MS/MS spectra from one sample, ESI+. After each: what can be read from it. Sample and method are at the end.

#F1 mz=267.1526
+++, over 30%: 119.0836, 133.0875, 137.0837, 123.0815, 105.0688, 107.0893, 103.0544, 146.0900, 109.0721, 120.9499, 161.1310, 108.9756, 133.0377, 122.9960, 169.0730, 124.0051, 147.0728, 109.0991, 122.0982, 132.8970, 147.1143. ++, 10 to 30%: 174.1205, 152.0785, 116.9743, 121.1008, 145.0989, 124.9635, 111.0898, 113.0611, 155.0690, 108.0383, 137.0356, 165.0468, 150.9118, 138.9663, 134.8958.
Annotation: Small ions: 121.1008 C9H13+, 103.0544 C8H7+. Eluted at 32.7 min.

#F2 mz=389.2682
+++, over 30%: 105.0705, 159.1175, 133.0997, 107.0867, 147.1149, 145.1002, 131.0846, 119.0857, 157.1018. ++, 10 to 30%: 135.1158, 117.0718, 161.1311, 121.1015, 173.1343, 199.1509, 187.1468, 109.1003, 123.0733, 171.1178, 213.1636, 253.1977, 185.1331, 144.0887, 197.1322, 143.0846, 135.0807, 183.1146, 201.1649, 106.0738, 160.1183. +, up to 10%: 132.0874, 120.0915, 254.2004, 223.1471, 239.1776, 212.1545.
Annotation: Best ion formula, uncertain: C24H37O4+. Eluted at 32.4 min.

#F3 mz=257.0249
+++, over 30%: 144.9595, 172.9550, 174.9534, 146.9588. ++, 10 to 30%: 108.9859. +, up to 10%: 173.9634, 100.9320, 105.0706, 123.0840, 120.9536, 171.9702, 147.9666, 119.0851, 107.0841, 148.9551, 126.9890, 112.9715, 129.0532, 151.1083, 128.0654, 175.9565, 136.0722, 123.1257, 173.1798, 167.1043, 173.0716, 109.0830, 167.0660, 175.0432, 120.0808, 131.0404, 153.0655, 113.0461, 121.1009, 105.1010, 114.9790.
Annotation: Likely inorganic or metal-containing ion. Confidence 0.80. Eluted at 32.7 min.

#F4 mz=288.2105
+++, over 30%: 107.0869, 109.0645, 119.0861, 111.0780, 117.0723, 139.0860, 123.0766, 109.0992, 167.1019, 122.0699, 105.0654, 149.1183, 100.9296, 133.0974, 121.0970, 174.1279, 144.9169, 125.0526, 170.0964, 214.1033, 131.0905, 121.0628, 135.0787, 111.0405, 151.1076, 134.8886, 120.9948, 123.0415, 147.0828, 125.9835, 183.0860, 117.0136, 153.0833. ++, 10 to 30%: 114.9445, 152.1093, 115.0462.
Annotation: Unknown. Eluted at 32.6 min.

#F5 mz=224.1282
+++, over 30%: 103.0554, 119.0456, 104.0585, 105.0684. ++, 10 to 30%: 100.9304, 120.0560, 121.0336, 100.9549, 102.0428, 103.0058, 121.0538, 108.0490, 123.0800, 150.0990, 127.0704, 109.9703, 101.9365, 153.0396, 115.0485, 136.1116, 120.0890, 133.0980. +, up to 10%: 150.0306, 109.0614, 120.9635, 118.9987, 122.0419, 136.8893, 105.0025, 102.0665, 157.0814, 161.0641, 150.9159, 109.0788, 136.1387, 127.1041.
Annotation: Best ion formula, uncertain: C12H18NO3+. Much of the strong signal is not assigned to this ion. Eluted at 32.4 min.

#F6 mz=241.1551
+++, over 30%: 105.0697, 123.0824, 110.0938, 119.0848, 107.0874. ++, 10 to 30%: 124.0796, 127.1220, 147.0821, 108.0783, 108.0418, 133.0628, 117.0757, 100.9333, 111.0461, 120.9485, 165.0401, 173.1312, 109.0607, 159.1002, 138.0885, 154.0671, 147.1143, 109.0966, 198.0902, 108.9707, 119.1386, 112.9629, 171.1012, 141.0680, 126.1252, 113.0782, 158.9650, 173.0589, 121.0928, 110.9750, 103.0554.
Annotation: Best ion formula, uncertain: C12H21N2O3+. Much of the strong signal is not assigned to this ion. Eluted at 32.4 min.

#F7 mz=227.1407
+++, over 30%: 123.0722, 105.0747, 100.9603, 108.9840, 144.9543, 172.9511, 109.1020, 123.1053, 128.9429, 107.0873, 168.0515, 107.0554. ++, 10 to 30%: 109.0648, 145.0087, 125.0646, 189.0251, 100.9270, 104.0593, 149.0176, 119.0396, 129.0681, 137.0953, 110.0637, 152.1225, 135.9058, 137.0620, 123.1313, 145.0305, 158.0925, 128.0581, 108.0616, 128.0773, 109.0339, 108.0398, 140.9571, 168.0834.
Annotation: Small ions: 109.1020 C8H13+. Eluted at 32.8 min.

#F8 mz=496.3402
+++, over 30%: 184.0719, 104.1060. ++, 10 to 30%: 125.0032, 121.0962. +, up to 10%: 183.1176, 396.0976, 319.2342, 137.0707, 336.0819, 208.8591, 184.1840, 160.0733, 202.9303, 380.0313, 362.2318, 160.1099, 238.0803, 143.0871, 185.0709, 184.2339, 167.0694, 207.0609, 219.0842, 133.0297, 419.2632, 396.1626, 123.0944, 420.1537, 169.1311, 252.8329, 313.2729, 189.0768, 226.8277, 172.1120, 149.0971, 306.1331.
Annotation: Ion formula C24H51NO7P+; adduct and structure open. Eluted at 32.6 min.

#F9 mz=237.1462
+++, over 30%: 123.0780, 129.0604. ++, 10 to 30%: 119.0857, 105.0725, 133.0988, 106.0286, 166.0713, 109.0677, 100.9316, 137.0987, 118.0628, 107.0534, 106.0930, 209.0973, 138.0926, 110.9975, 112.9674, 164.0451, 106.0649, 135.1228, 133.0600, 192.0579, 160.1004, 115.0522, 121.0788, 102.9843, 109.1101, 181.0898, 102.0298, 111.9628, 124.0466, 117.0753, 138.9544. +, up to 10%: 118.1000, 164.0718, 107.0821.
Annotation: Best ion formula, uncertain: C12H22NaO3+. Much of the strong signal is not assigned to this ion. Eluted at 32.7 min.

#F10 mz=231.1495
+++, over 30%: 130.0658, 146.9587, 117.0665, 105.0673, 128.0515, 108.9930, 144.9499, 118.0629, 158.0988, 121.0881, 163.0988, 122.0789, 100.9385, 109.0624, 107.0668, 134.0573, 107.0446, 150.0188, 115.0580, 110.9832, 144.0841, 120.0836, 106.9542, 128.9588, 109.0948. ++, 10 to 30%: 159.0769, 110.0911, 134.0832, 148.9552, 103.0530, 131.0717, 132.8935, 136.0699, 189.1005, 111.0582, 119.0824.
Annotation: C14H19N2O+; most likely C14H18N2O as [M+H]+. No structure assigned. Much of the strong signal is not assigned to this ion. Eluted at 32.7 min.

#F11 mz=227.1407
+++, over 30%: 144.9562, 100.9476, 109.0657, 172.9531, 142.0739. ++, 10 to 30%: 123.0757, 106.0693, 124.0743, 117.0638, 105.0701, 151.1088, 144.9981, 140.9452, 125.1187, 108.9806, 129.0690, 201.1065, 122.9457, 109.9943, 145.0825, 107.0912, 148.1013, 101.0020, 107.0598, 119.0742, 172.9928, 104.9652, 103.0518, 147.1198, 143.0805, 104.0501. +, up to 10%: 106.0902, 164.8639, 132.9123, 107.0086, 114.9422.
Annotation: Small ions: 109.0657 C7H9O+, 105.0701 C8H9+. Eluted at 32.4 min.

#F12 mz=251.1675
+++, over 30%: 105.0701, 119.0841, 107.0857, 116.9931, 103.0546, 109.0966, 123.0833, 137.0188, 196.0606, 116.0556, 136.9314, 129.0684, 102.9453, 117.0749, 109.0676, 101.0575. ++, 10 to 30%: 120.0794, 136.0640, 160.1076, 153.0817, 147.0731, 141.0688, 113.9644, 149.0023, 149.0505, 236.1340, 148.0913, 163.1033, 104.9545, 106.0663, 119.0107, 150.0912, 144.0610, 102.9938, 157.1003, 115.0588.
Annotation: No annotation. Eluted at 32.5 min.

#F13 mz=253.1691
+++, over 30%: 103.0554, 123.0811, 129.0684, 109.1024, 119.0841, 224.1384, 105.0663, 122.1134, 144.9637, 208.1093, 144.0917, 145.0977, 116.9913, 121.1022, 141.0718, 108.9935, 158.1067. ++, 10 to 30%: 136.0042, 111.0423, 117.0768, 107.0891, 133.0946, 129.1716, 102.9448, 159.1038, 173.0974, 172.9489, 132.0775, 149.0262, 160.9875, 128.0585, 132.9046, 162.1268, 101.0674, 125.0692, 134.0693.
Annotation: Small ions: 121.1022 C9H13+, 105.0663 C3H9N2O2+. Eluted at 32.6 min.

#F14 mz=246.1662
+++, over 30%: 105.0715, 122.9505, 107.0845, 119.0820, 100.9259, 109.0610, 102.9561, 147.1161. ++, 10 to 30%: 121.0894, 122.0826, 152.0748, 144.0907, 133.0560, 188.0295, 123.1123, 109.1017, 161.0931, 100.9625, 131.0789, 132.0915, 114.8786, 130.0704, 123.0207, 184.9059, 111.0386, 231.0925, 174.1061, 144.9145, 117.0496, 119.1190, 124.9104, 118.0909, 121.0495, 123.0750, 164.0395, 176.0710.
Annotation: Not annotated. Eluted at 32.6 min.

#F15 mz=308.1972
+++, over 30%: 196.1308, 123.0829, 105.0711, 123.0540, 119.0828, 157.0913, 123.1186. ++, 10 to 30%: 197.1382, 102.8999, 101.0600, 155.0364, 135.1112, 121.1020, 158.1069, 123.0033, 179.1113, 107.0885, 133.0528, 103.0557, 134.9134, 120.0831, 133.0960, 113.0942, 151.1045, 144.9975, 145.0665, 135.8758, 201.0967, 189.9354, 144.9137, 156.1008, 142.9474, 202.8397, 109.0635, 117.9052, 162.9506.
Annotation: Small ions: 121.1020 C9H13+, 101.0600 C5H9O2+. Eluted at 32.6 min.

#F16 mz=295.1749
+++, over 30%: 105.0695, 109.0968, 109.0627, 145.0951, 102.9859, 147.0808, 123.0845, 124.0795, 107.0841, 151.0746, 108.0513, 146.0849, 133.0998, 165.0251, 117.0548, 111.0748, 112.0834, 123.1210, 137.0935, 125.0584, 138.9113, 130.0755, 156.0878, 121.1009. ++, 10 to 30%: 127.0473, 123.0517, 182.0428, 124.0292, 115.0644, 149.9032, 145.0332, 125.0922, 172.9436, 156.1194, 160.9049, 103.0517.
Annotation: Small ions: 117.0548 C5H9O3+. Eluted at 32.8 min.

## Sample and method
Listed for the study as a whole: rat, mouse
Acquired on: 6530 QTOF/MS
Preparation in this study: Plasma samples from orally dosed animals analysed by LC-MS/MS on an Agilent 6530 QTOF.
Time: 1 h
Material: plasma
Dataset: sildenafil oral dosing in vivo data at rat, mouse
Keywords: sildenafil, in vivo, oral dosing, rat, mouse
